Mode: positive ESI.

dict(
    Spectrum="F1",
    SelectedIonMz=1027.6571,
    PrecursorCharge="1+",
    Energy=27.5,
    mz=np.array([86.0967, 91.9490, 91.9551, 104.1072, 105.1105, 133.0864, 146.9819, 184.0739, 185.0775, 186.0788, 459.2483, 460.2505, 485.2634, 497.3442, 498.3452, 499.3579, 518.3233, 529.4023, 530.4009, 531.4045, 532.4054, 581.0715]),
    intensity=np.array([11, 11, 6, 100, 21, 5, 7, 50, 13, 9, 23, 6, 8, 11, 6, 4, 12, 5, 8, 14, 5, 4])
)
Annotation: Fragments with one fitting formula: 104.1072 C5H14NO+, 86.0967 C5H12N+. Possible markers: 104.1072 (choline). No confident formula. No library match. RT 3.2 min.

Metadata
Mass spectrometer: Thermo Q Exactive Orbitrap
Study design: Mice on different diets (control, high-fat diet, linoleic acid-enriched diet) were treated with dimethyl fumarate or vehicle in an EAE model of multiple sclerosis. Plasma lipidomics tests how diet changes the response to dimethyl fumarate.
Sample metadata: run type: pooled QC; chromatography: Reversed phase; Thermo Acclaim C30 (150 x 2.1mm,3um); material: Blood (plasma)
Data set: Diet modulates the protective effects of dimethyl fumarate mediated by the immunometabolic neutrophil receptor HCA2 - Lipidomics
